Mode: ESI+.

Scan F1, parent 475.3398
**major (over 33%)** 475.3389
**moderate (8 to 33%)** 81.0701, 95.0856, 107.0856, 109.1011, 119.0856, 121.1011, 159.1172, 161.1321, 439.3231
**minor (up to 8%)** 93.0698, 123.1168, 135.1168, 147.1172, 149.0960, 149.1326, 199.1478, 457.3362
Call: [M+Na]+ of C27H48O5; a weak lead is 5beta-Bufol, CC(CCCC(C)(O)CO)C1CCC2C3C(O)CC4CC(O)CCC4(C)C3CC(O)C12C or something close to it. Likely class: Steroids and steroid derivatives. This ion alone may not settle the call. Eluted at 291 s.
Peak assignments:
  81.0701: C6H9+
  93.0698: C7H9+
  95.0856: C7H11+
  107.0856: C8H11+
  109.1011: C8H13+
  119.0856: C9H11+
  121.1011: C9H13+
  123.1168: C9H15+
  135.1168: C10H15+
  147.1172: C11H15+
  149.0960: C10H13O+
  149.1326: C11H17+
  159.1172: C12H15+
  161.1321: C12H17+
  199.1478: C15H19+
  475.3389: C27H48NaO5+ (precursor)

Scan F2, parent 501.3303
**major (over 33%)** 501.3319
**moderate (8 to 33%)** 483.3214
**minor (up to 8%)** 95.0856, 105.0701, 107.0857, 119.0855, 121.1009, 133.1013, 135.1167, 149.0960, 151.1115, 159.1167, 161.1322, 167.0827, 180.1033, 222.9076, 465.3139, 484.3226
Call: Ion formula probably C27H46N2NaO5+. Eluted at 306 s.
Peak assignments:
  95.0856: C7H11+
  105.0701: C8H9+
  107.0857: C8H11+
  119.0855: C9H11+
  121.1009: C9H13+
  133.1013: C10H13+
  135.1167: C10H15+
  149.0960: C10H13O+
  151.1115: C10H15O+
  159.1167: C12H15+
  161.1322: C12H17+
  483.3214: C27H44N2NaO4+ loss of H2O
  501.3319: C27H46N2NaO5+ (precursor)

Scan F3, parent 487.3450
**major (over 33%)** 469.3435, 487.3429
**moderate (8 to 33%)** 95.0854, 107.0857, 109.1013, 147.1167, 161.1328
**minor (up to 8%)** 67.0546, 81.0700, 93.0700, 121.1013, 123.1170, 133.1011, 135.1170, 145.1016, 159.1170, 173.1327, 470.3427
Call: Ion formula probably C30H47O5+. Eluted at 288 s.

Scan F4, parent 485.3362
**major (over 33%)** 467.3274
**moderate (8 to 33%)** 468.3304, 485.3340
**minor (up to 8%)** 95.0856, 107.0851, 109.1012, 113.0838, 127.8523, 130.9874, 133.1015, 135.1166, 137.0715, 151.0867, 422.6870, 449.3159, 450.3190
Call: Likely formula C29H44N2O4 ([M+H]+, ion C29H45N2O4+). Eluted at 353 s.
Peak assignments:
  137.0715: C7H9N2O+
  449.3159: C29H41N2O2+ loss of 2 H2O
  467.3274: C29H43N2O3+ loss of H2O
  485.3340: C29H45N2O4+ (precursor)

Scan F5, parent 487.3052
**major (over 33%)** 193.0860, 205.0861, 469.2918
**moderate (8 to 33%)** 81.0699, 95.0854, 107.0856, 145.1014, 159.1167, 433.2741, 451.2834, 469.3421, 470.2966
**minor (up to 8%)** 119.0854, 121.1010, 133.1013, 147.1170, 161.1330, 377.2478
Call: Composition C29H43O6+; not identified further. Eluted at 333 s.
Peak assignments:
  81.0699: C6H9+
  95.0854: C7H11+
  107.0856: C8H11+
  119.0854: C9H11+
  121.1010: C9H13+
  133.1013: C10H13+
  145.1014: C11H13+
  147.1170: C11H15+
  159.1167: C12H15+
  161.1330: C12H17+
  193.0860: C11H13O3+
  205.0861: C12H13O3+
  377.2478: C26H33O2+
  433.2741: C29H37O3+ loss of 3 H2O
  451.2834: C29H39O4+ loss of 2 H2O
Possible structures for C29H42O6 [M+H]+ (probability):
  Kendomycin, CC1=CC(C)CCC2OC(C3=C(O)C(=O)C(C)=C4OC(O)(C=C43)C(C)CC(C)C1)C(C)C(O)C2C, p=0.12
  other, p=0.88

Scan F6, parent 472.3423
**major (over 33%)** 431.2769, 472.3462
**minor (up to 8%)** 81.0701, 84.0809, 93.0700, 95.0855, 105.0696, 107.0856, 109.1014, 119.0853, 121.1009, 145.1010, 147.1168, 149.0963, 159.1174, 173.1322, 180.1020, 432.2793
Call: Low-mass fragments fit 95.0855 C7H11+, 81.0701 C6H9+. No formula scored well. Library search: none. Eluted at 283 s.

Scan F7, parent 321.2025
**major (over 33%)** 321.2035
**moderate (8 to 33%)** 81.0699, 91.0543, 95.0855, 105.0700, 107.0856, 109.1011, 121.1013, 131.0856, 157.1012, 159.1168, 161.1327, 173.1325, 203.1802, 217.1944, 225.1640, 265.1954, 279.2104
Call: Ion formula probably C17H30NaO4+. This ion alone may not settle the call. Eluted at 340 s.
Peak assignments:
  81.0699: C6H9+
  91.0543: C7H7+
  95.0855: C7H11+
  105.0700: C8H9+
  107.0856: C8H11+
  109.1011: C8H13+
  121.1013: C9H13+
  131.0856: C10H11+
  157.1012: C12H13+
  159.1168: C12H15+
  161.1327: C12H17+
  173.1325: C13H17+
  203.1802: C15H23+
  217.1944: C16H25+
  225.1640: C17H21+ loss of H9NaO4
  321.2035: C17H30NaO4+ (precursor)

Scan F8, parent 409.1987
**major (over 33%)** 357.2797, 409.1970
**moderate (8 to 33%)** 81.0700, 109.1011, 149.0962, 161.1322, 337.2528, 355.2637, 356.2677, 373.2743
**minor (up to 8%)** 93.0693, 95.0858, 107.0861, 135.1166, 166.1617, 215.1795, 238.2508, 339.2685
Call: Low-mass fragments fit 161.1322 C12H17+, 149.0962 C10H13O+, 135.1166 C10H15+, 109.1011 C8H13+, 107.0861 C8H11+, 95.0858 C7H11+, 93.0693 C7H9+, 81.0700 C6H9+. No formula scored well. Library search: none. Eluted at 340 s.

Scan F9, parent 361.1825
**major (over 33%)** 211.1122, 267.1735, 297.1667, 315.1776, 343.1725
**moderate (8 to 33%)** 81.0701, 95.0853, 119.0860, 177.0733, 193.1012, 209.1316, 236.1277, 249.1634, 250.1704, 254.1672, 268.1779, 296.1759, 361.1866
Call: Mass differences fit H2O to 343.1725, CH2O2 to 315.1776, CH2O2 + H2O to 297.1667. Low-mass fragments fit 119.0860 C9H11+, 95.0853 C7H11+, 81.0701 C6H9+. Formula candidates: C21H29O3S+ (score 0.32, explains 78%). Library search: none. Eluted at 291 s.

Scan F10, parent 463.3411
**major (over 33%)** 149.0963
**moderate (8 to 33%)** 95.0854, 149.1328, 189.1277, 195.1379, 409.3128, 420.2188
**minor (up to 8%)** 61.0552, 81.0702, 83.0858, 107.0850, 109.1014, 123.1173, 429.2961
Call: Ion formula probably C28H47O5+. This ion alone may not settle the call. Eluted at 348 s.
Peak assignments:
  81.0702: C6H9+
  83.0858: C6H11+
  95.0854: C7H11+
  107.0850: C8H11+
  109.1014: C8H13+
  123.1173: C9H15+
  149.0963: C10H13O+
  149.1328: C11H17+
  189.1277: C13H17O+
  195.1379: C12H19O2+

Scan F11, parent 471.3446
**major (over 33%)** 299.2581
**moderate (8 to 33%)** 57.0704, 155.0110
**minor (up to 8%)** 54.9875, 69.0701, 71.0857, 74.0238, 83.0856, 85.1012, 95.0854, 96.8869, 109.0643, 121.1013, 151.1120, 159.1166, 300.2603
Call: Low-mass fragments fit 95.0854 C7H11+, 83.0856 C6H11+, 71.0857 C5H11+, 69.0701 C5H9+, 57.0704 C4H9+. Formula candidates: C28H48NaO4+ (score 0.20, explains 83%). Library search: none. Eluted at 365 s.

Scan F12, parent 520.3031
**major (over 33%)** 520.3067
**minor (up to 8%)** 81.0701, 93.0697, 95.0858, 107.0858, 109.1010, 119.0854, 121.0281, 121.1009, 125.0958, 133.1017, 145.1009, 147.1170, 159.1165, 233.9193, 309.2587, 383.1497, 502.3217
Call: Ion formula probably C27H47KNO6+. This ion alone may not settle the call. Eluted at 283 s.
Peak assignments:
  81.0701: C6H9+
  93.0697: C7H9+
  95.0858: C7H11+
  107.0858: C8H11+
  109.1010: C8H13+
  119.0854: C9H11+
  121.0281: C7H5O2+
  121.1009: C9H13+
  125.0958: C8H13O+
  133.1017: C10H13+
  145.1009: C11H13+
  147.1170: C11H15+
  159.1165: C12H15+
  520.3067: C27H47KNO6+ (precursor)

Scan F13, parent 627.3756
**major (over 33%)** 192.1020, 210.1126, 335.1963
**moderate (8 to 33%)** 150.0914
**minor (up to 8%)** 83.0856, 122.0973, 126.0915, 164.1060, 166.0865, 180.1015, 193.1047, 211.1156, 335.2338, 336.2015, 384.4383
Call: Low-mass fragments fit 150.0914 C9H12NO+, 126.0915 C7H12NO+. Formula candidates: C34H51N4O7+ (score 0.09, explains 92%). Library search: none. Eluted at 288 s.

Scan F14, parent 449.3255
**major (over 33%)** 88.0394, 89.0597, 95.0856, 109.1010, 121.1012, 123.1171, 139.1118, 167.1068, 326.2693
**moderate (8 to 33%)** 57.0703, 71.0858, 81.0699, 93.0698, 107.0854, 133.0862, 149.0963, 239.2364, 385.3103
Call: Ion formula probably C27H45O5+. Eluted at 368 s.
Peak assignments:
  57.0703: C4H9+
  71.0858: C5H11+
  81.0699: C6H9+
  93.0698: C7H9+
  95.0856: C7H11+
  107.0854: C8H11+
  109.1010: C8H13+
  121.1012: C9H13+
  123.1171: C9H15+
  139.1118: C9H15O+
  149.0963: C10H13O+
  167.1068: C10H15O2+
  239.2364: C16H31O+
  385.3103: C26H41O2+ loss of CH2O2 + H2O

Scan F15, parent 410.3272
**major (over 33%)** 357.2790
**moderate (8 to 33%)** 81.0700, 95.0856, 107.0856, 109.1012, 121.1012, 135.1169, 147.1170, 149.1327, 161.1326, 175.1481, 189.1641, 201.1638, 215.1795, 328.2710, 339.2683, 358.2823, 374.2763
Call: [M+NH4]+ of C24H40O4; probably Deoxycholic acid, CC(CCC(=O)O)C1CCC2C3CCC4CC(O)CCC4(C)C3CC(O)C12C or a near isomer. Likely class: Steroids and steroid derivatives. Eluted at 310 s.
Peak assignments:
  81.0700: C6H9+
  95.0856: C7H11+
  107.0856: C8H11+
  109.1012: C8H13+
  121.1012: C9H13+
  135.1169: C10H15+
  147.1170: C11H15+
  149.1327: C11H17+
  161.1326: C12H17+
  175.1481: C13H19+
  189.1641: C14H21+
  201.1638: C15H21+
  215.1795: C16H23+
  339.2683: C24H35O+ loss of H9NO3
  357.2790: C24H37O2+ loss of 2 H2O + NH3
Possible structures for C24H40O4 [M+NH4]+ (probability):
  Deoxycholic acid, CC(CCC(=O)O)C1CCC2C3CCC4CC(O)CCC4(C)C3CC(O)C12C, p=0.20
  Hyodeoxycholic acid, CC(CCC(=O)O)C1CCC2C3CC(O)C4CC(O)CCC4(C)C3CCC12C, p=0.08
  ChenoDeoxyCholic acid, CC(CCC(=O)O)C1CCC2C3C(O)CC4CC(O)CCC4(C)C3CCC12C, p=0.08
  CC(CCC(=O)O)C1CCC2C3CCC4CC(O)CCC4(C)C3C(O)CC12C, p=0.04
  11beta,12beta-Dihydroxy-5beta-cholan-24-oic Acid, CC(CCC(=O)O)C1CCC2C3CCC4CCCCC4(C)C3C(O)C(O)C12C, p=0.04
  other, p=0.56

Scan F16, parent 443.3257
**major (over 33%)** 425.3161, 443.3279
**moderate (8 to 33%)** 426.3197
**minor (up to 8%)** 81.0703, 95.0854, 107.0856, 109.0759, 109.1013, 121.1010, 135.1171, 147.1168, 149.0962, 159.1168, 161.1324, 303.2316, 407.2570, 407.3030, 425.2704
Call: Mass differences fit H2O to 425.3161. Formula candidates: C27H43N2O3+ (score 0.90, explains 75%). Top candidate: [M+H]+ of C27H42N2O3. Assuming C27H43N2O3+: main product ions: 425.3161 C27H41N2O2+, 149.0962 C10H13O+, 95.0854 C7H11+. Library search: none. Eluted at 331 s.

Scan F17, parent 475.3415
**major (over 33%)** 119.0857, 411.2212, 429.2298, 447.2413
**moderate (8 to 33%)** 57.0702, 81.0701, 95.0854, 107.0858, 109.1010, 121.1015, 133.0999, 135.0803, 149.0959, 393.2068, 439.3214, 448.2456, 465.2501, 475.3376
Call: Ion formula probably C29H47O5+. Some main peaks are unassigned, so the spectrum may be mixed. Eluted at 329 s.

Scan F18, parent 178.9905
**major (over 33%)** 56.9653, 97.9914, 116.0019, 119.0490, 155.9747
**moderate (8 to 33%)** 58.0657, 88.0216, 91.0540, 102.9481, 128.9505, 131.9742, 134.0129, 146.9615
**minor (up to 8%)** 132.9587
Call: Reads as inorganic or metal-containing ion. Eluted at 372 s.

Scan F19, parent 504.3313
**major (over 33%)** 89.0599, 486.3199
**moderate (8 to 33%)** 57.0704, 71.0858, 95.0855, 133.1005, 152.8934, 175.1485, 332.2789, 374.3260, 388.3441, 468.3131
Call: Ion formula probably C29H46NO6+. Eluted at 372 s.
Peak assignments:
  57.0704: C4H9+
  71.0858: C5H11+
  95.0855: C7H11+
  133.1005: C10H13+
  175.1485: C13H19+
  332.2789: C18H38NO4+
  468.3131: C29H42NO4+ loss of 2 H2O
  486.3199: C29H44NO5+ loss of H2O

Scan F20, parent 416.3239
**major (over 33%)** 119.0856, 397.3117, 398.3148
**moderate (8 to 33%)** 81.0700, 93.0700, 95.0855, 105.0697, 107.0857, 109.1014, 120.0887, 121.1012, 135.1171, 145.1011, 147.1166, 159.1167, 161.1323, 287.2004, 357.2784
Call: Composition C27H43O3+; not identified further. Likely class: Steroids and steroid derivatives. What was isolated is the M+1 isotope of that ion. Eluted at 326 s.

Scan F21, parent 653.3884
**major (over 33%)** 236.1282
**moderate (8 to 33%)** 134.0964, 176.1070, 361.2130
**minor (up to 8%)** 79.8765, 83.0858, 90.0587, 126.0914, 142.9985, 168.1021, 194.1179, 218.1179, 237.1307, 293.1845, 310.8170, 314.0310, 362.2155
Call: Low-mass fragments fit 134.0964 C9H12N+, 126.0914 C7H12NO+. No formula scored well. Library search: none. Eluted at 293 s.

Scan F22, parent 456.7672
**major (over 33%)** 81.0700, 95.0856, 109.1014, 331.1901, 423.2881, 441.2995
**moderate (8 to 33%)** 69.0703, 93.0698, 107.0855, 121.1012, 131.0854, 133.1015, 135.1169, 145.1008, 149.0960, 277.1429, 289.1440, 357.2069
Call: Low-mass fragments fit 149.0960 C10H13O+, 145.1008 C11H13+, 135.1169 C10H15+, 133.1015 C10H13+, 131.0854 C10H11+, 121.1012 C9H13+, 109.1014 C8H13+, 107.0855 C8H11+, 95.0856 C7H11+, 93.0698 C7H9+, 81.0700 C6H9+, 69.0703 C5H9+. No formula scored well. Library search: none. Eluted at 283 s.

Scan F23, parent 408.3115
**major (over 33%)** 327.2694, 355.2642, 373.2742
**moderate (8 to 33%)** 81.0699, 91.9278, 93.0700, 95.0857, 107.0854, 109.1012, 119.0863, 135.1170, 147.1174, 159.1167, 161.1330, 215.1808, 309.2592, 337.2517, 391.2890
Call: Tentatively 12-Ketolithocholic acid, CC(CCC(=O)O)C1CCC2C3CCC4CC(O)CCC4(C)C3CC(=O)C12C (C24H38O4, [M+NH4]+). Likely class: Steroids and steroid derivatives. Eluted at 312 s.
Peak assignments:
  81.0699: C6H9+
  93.0700: C7H9+
  95.0857: C7H11+
  107.0854: C8H11+
  109.1012: C8H13+
  119.0863: C9H11+
  135.1170: C10H15+
  147.1174: C11H15+
  159.1167: C12H15+
  161.1330: C12H17+
  309.2592: C23H33+ loss of CH9NO4
  327.2694: C23H35O+ loss of CH7NO3
  337.2517: C24H33O+ loss of H9NO3
  355.2642: C24H35O2+ loss of 2 H2O + NH3
  373.2742: C24H37O3+ loss of H2O + NH3
Possible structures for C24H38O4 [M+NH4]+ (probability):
  12-Ketolithocholic acid, CC(CCC(=O)O)C1CCC2C3CCC4CC(O)CCC4(C)C3CC(=O)C12C, p=0.55
  7beta-Hydroxy-12-oxo-5beta-cholan-24-oic Acid, CC(CCC(=O)O)C1CCC2C3C(O)CC4CCCCC4(C)C3CC(=O)C12C, p=0.07
  3a,7k-chenodeoxy-cholic-acid, CC(CCC(=O)O)C1CCC2C3C(=O)CC4CC(O)CCC4(C)C3CCC12C, p=0.06
  other, p=0.32

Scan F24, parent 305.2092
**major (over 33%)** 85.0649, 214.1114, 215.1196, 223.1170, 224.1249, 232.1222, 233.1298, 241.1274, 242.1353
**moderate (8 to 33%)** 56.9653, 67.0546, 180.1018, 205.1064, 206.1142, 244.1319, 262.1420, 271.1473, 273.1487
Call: Low-mass fragments fit 85.0649 C5H9O+, 67.0546 C5H7+. No formula scored well. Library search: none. Eluted at 287 s.

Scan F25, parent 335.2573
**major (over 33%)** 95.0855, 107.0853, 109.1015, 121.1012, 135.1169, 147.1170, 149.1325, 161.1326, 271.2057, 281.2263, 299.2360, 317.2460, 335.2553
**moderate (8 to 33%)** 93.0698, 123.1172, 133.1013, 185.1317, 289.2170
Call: [M+H]+ of C21H34O3; a weak lead is 11-Keto-pregnanediol, CC(O)C1CCC2C3CCC4CC(O)CCC4(C)C3C(=O)CC12C or something close to it. Likely class: Steroids and steroid derivatives. Eluted at 300 s.
Peak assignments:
  93.0698: C7H9+
  95.0855: C7H11+
  107.0853: C8H11+
  109.1015: C8H13+
  121.1012: C9H13+
  123.1172: C9H15+
  133.1013: C10H13+
  135.1169: C10H15+
  147.1170: C11H15+
  149.1325: C11H17+
  161.1326: C12H17+
  271.2057: C19H27O+ loss of C2H8O2
  281.2263: C21H29+ loss of 3 H2O
  289.2170: C19H29O2+ loss of C2H6O
  299.2360: C21H31O+ loss of 2 H2O
  335.2553: C21H35O3+ (precursor)

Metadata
Sample origin: Rattus norvegicus
Acquired on: maXis
Study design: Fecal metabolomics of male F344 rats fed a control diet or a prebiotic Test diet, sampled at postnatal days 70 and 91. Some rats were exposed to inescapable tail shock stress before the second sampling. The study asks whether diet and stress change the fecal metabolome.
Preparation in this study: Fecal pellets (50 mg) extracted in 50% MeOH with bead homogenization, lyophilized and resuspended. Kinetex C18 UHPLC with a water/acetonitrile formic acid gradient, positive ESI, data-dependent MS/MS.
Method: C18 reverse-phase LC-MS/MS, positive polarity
Material: feces
Study: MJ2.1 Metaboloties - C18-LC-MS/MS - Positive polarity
